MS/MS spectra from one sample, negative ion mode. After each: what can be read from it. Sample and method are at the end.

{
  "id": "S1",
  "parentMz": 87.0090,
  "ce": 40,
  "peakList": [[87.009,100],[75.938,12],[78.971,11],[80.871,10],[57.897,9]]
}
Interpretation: Reads as inorganic or metal-containing ion. Estimated probability 0.65. Observed at 15.4 min.

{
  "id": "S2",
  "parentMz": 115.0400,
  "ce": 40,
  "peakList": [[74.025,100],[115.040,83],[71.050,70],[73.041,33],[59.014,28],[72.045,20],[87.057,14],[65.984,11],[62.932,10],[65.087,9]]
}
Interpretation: C5H7O3-; most likely C5H8O3 as [M-H]-. No structure assigned. Observed at 15.5 min.

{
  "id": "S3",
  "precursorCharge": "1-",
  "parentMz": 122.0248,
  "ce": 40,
  "peakList": [[78.035,100,"C5H4N- loss of CO2"],[122.025,30,"C6H4NO2- precursor"],[67.471,2]]
}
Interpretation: C6H4NO2-; most likely C6H5NO2 as [M-H]-. No structure assigned. This scan alone may not settle the call. Estimated probability 0.75. Observed at 15.6 min.
Ranked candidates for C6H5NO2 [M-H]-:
- nicotinic acid, O=C(O)c1cccnc1: 0.34
- Isonicotinic acid, O=C(O)c1ccncc1: 0.07
- other: 0.59

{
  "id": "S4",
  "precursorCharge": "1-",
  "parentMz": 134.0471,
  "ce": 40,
  "peakList": [[134.047,100,"C5H4N5- precursor"],[107.036,10,"C4H3N4- loss of HCN"],[91.055,5],[92.026,4,"C4H2N3- loss of CH2N2"],[124.118,2],[73.923,2],[69.946,2],[73.966,2]]
}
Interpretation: Composition C5H4N5-; not identified further. This scan alone may not settle the call. Estimated probability 0.95. Observed at 16.1 min.

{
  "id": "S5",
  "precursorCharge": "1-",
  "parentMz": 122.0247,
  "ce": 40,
  "peakList": [[78.035,100,"C5H4N- loss of CO2"],[122.025,32,"C6H4NO2- precursor"],[109.472,3],[85.448,2],[54.301,2]]
}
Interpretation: C6H4NO2-; most likely C6H5NO2 as [M-H]-. No structure assigned. This scan alone may not settle the call. Estimated probability 0.91. Observed at 16.4 min.
Ranked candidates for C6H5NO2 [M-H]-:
- nicotinic acid, O=C(O)c1cccnc1: 0.37
- Isonicotinic acid, O=C(O)c1ccncc1: 0.10
- 5-cyanopenta-2,4-dienoic acid, N#CC=CC=CC(=O)O: 0.03
- other: 0.50

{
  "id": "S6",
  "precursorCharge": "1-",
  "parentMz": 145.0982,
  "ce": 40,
  "peakList": [[145.098,100,"C6H13N2O2- precursor"],[83.050,4,"C5H7O- loss of CH6N2O"],[57.985,2],[77.072,2,"C2H9N2O- loss of C4H4O"],[50.989,2]]
}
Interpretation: C6H13N2O2-; most likely C6H14N2O2 as [M-H]-. No structure assigned. Estimated probability 0.70. Observed at 16.6 min.

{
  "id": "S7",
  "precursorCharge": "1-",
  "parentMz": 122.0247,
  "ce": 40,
  "peakList": [[78.035,100,"C5H4N- loss of CO2"],[122.025,36,"C6H4NO2- precursor"],[86.184,3],[63.382,3],[52.616,3],[50.620,2],[53.627,2]]
}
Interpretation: C6H4NO2-; most likely C6H5NO2 as [M-H]-. No structure assigned. This scan alone may not settle the call. Estimated probability 0.92. Observed at 17.2 min.
Ranked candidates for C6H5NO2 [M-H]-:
- nicotinic acid, O=C(O)c1cccnc1: 0.32
- Isonicotinic acid, O=C(O)c1ccncc1: 0.05
- 3,4-didehydro-1,2-dihydropyridine-6-carboxylic acid, O=C(O)C1=CC#CCN1: 0.04
- other: 0.59

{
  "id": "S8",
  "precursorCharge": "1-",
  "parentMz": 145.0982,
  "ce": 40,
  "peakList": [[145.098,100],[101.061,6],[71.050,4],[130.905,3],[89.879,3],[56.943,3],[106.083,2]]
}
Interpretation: C6H13N2O2-; most likely C6H14N2O2 as [M-H]-. No structure assigned. Observed at 17.6 min.

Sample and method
Organism or sample type: Mus musculus
Instrument: Thermo Q Exactive Orbitrap
Preparation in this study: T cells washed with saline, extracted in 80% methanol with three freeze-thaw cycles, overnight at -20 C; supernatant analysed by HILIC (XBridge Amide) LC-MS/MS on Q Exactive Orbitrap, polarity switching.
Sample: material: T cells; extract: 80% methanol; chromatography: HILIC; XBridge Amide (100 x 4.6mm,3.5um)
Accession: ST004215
